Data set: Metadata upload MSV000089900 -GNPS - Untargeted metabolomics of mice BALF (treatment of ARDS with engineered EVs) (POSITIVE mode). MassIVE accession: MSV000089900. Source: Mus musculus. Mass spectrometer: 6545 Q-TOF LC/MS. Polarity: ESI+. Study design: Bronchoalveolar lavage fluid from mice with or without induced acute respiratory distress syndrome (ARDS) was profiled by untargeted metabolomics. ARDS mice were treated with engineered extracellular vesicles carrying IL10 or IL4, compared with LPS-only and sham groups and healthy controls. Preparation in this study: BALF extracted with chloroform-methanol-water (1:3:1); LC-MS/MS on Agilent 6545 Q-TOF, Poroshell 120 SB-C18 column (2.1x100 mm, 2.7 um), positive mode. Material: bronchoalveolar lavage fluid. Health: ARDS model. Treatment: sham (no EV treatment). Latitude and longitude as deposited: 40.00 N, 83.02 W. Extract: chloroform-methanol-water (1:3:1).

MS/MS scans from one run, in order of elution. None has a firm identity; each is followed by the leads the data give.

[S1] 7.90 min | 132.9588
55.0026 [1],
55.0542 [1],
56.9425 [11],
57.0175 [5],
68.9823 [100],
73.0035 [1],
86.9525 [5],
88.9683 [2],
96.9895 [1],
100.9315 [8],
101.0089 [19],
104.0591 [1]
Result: Reads as inorganic or metal-containing ion. (p = 0.80)

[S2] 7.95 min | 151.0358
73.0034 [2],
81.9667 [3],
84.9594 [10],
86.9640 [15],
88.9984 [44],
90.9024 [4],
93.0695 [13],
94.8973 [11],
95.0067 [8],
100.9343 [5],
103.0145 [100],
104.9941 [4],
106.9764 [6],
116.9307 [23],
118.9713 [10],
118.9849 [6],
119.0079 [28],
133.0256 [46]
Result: Neutral losses: H2O to 133.0256.

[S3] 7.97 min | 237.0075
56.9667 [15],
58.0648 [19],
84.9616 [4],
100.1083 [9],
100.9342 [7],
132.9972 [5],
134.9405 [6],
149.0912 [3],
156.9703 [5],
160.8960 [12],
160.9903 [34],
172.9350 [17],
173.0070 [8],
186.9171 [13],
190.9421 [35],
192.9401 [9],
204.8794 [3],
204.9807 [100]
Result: Reads as inorganic or metal-containing ion. (p = 0.65)

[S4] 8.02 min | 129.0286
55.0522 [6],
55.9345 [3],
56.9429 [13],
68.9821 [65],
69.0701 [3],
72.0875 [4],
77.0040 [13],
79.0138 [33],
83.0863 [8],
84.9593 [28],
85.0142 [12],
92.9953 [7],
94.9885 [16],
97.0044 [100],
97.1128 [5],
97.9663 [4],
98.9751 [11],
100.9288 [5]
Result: Reads as inorganic or metal-containing ion. This scan alone may not settle the call. (p = 0.78)

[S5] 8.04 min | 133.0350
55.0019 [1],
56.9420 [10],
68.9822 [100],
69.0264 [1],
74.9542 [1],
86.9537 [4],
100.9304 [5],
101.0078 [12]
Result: Likely magnesium adduct ion: MgC3H9O4+. (p = 0.74)

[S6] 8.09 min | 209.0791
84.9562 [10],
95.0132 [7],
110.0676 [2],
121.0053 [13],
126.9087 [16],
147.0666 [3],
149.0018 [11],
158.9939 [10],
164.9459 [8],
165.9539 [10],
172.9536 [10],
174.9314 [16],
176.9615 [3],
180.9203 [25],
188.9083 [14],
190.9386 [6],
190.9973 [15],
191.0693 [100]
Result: Neutral losses: H2O to 191.0693.

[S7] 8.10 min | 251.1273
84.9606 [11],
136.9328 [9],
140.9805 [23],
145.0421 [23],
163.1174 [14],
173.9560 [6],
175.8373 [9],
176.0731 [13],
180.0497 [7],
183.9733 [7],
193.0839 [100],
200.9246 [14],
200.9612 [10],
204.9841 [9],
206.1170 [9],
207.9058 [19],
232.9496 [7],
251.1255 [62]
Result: Ion formula probably C12H20NaO4+. This scan alone may not settle the call.

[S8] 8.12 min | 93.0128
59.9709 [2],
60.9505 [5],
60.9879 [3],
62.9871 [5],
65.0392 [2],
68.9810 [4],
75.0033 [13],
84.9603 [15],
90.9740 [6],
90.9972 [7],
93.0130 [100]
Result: Neutral losses: H2O to 75.0033.

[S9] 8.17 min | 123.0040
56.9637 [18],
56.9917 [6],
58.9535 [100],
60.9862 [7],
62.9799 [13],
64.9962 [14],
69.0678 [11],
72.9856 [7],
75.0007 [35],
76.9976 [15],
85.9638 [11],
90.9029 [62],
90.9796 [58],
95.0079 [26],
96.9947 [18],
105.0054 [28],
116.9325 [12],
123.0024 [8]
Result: Neutral losses: CO to 95.0079, CH2O2 to 76.9976, CH4S to 75.0007.

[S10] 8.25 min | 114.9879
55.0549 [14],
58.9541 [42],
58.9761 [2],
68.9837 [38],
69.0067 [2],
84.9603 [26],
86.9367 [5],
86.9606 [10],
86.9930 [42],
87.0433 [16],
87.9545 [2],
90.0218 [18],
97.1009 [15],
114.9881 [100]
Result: Reads as inorganic or metal-containing ion. (p = 0.80)

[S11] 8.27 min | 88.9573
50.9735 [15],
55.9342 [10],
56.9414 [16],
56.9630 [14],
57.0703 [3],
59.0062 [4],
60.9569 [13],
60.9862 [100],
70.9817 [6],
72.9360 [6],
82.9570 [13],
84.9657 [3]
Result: Reads as inorganic or metal-containing ion. (p = 0.80)

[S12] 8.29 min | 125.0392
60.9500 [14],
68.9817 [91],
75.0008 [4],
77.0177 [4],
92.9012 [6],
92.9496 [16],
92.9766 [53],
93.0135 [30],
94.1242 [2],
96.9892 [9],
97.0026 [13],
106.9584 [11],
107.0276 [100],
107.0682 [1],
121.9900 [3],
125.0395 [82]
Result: Likely aluminium adduct ion: AlC2H10O4+. (p = 0.79)

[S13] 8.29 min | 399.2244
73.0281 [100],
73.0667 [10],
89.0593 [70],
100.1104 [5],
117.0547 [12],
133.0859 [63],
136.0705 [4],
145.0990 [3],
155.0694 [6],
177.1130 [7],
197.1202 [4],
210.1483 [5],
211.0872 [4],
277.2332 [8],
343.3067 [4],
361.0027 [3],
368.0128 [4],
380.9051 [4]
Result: C17H35O10+; most likely C17H34O10 as [M+H]+. No structure assigned. (p = 0.88).
Chance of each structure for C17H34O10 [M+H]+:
- O=COCCOCCOCCOCCOCCOCCOCCOCCO (in silico), p=0.17
- O=C(O)CCOCCOCCOCCOCCOCCOCCOCCO, p=0.15
- something else, p=0.68
Fragment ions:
- 73.0281 C3H5O2+
- 89.0593 C4H9O2+
- 117.0547 C5H9O3+
- 133.0859 C6H13O3+
- 177.1130 C8H17O4+

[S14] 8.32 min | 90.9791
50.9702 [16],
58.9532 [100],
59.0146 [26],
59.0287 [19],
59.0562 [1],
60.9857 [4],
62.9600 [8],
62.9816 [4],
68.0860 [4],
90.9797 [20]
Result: Reads as inorganic or metal-containing ion. (p = 0.80)

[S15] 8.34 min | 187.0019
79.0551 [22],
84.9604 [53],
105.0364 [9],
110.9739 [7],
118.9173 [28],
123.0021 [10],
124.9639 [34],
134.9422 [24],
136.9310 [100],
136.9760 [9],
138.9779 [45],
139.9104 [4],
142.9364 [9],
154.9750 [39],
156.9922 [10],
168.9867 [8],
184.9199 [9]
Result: Reads as inorganic or metal-containing ion. (p = 0.80)
